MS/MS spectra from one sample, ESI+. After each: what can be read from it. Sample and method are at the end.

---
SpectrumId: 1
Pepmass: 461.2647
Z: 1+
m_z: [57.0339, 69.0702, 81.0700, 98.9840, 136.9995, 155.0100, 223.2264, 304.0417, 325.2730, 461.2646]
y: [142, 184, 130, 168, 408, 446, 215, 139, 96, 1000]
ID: Best ion formula, uncertain: C23H42O7P+. This ion alone may not settle the call. Elutes at 15.8 min.
Peaks:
m/z 461.2646 C23H42O7P+ precursor
m/z 325.2730 C20H37O3+
m/z 155.0100 C3H8O5P+
m/z 136.9995 C3H6O4P+
m/z 98.9840 H4O4P+
m/z 81.0700 C6H9+
m/z 69.0702 C5H9+
m/z 57.0339 C3H5O+

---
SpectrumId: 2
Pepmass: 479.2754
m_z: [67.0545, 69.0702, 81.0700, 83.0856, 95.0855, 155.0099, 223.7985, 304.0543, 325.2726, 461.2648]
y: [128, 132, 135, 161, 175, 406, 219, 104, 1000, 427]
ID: Best ion formula, uncertain: C23H44O8P+. Elutes at 15.8 min.
Peaks:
m/z 461.2648 C23H42O7P+ (loss of H2O)
m/z 325.2726 C20H37O3+
m/z 155.0099 C3H8O5P+
m/z 95.0855 C7H11+
m/z 83.0856 C6H11+
m/z 81.0700 C6H9+
m/z 69.0702 C5H9+
m/z 67.0545 C5H7+

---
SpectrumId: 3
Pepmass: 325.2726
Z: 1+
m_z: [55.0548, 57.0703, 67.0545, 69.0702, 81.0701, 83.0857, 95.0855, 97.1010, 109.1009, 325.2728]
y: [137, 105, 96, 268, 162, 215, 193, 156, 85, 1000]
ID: C20H37O3+; most likely C20H38O4 as [M+H-H2O]+. No structure assigned. Elutes at 15.8 min.
Peaks:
m/z 325.2728 C20H37O3+ precursor
m/z 109.1009 C8H13+
m/z 97.1010 C7H13+
m/z 95.0855 C7H11+
m/z 83.0857 C6H11+
m/z 81.0701 C6H9+
m/z 69.0702 C5H9+
m/z 67.0545 C5H7+
m/z 57.0703 C4H9+
m/z 55.0548 C4H7+

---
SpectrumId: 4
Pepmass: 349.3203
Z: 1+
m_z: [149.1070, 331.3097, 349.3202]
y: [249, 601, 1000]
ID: C22H41N2O+; most likely C22H40N2O as [M+H]+. No structure assigned. Elutes at 15.9 min.
Peaks:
m/z 349.3202 C22H41N2O+ precursor
m/z 331.3097 C22H39N2+ (loss of H2O)
m/z 149.1070 C9H13N2+

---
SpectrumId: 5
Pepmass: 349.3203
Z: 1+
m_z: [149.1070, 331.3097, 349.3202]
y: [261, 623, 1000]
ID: C22H41N2O+; most likely C22H40N2O as [M+H]+. No structure assigned. Elutes at 15.9 min.
Peaks:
m/z 349.3202 C22H41N2O+ precursor
m/z 331.3097 C22H39N2+ (loss of H2O)
m/z 149.1070 C9H13N2+

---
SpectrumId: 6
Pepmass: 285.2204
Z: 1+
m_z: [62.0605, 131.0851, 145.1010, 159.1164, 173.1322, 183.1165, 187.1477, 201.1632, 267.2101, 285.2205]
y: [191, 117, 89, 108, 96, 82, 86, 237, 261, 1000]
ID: A weak lead: FA 20:5, C20H30O2, [M+H-H2O]+. Elutes at 16.0 min.
Peaks:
m/z 285.2205 C20H29O+ precursor
m/z 267.2101 C20H27+ (loss of H2O)
m/z 201.1632 C15H21+ (loss of C5H8O)
m/z 187.1477 C14H19+ (loss of C6H10O)
m/z 183.1165 C14H15+
m/z 173.1322 C13H17+
m/z 159.1164 C12H15+
m/z 145.1010 C11H13+
m/z 131.0851 C10H11+

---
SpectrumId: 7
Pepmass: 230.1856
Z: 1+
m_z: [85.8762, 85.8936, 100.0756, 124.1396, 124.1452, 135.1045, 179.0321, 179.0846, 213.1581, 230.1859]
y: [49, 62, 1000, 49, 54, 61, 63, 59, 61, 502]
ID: Fragments with one fitting formula: 100.0756 C5H10NO+. Tentative formulas, best first: C11H24N3O2+ (score 0.70, explains 32%). The first would be C11H23N3O2 as [M+H]+. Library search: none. Elutes at 16.0 min.

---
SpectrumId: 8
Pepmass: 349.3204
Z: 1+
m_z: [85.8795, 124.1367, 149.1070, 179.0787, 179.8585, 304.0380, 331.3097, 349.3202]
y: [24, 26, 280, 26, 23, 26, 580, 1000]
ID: Composition C22H41N2O+; not identified further. A better scan would help confirm this. Elutes at 16.0 min.
Peaks:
m/z 349.3202 C22H41N2O+ precursor
m/z 331.3097 C22H39N2+ (loss of H2O)
m/z 149.1070 C9H13N2+

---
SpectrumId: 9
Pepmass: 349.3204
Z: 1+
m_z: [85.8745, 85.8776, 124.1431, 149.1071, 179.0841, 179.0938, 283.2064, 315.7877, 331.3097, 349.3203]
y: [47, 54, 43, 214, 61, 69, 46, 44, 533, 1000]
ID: Best ion formula, uncertain: C22H41N2O+. Elutes at 16.0 min.
Peaks:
m/z 349.3203 C22H41N2O+ precursor
m/z 331.3097 C22H39N2+ (loss of H2O)
m/z 149.1071 C9H13N2+

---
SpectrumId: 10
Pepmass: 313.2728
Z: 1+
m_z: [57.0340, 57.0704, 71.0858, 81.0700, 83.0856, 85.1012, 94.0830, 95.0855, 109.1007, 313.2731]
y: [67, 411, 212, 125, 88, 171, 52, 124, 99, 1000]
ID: A weak lead: MG 16:0, C19H38O4, [M+H-H2O]+. Elutes at 16.1 min.
Peaks:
m/z 313.2731 C19H37O3+ precursor
m/z 109.1007 C8H13+
m/z 95.0855 C7H11+
m/z 85.1012 C6H13+
m/z 83.0856 C6H11+
m/z 81.0700 C6H9+
m/z 71.0858 C5H11+
m/z 57.0704 C4H9+
m/z 57.0340 C3H5O+

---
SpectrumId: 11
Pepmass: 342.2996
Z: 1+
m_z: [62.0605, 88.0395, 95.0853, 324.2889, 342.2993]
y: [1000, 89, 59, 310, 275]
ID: C20H40NO3+; most likely C20H39NO3 as [M+H]+. No structure assigned. Class: Organonitrogen compounds. Elutes at 16.2 min.
Peaks:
m/z 342.2993 C20H40NO3+ precursor
m/z 324.2889 C20H38NO2+ (loss of H2O)
m/z 95.0853 C7H11+
m/z 88.0395 C3H6NO2+
m/z 62.0605 C2H8NO+

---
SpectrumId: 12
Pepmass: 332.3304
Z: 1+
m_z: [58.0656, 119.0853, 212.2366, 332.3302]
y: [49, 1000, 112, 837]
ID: Likely dodecyl-[(4-ethylphenyl)methyl]-dimethylazanium, CCCCCCCCCCCC[N+](C)(C)Cc1ccc(CC)cc1 or a close isomer (C23H42N, [M]+). Elutes at 16.2 min.
Peaks:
m/z 332.3302 C23H42N+ precursor
m/z 212.2366 C14H30N+
m/z 119.0853 C9H11+
m/z 58.0656 C3H8N+
Structure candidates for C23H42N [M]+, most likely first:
dodecyl-[(4-ethylphenyl)methyl]-dimethylazanium, CCCCCCCCCCCC[N+](C)(C)Cc1ccc(CC)cc1: 0.71
not listed: 0.29

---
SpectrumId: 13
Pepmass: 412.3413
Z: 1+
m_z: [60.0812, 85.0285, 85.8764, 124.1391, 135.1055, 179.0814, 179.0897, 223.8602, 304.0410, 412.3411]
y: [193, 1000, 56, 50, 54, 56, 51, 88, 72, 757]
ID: Best ion formula, uncertain: C24H46NO4+. Elutes at 16.2 min.
Peaks:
m/z 412.3411 C24H46NO4+ precursor
m/z 85.0285 C4H5O2+
m/z 60.0812 C3H10N+

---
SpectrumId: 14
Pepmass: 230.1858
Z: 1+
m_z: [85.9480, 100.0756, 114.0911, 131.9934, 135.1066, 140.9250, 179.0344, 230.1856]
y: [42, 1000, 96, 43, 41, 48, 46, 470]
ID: Fragments with one fitting formula: 114.0911 C6H12NO+, 100.0756 C5H10NO+. Tentative formulas, best first: C11H24N3O2+ (score 0.32, explains 55%). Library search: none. Elutes at 16.2 min.

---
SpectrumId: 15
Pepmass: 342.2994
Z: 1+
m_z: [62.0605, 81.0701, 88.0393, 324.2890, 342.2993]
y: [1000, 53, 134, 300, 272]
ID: C20H40NO3+; most likely C20H39NO3 as [M+H]+. No structure assigned. Class: Organonitrogen compounds. Elutes at 16.2 min.
Peaks:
m/z 342.2993 C20H40NO3+ precursor
m/z 324.2890 C20H38NO2+ (loss of H2O)
m/z 88.0393 C3H6NO2+
m/z 81.0701 C6H9+
m/z 62.0605 C2H8NO+

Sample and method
Run type: pooled QC
Method: positive ionization, MS/MS, C18 HPLC-HRMS
Data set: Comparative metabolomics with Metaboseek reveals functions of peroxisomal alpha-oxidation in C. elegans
Keywords: metabolomics, C. elegans, alpha-oxidation, beta-oxidation, peroxisome, comparative
Accession: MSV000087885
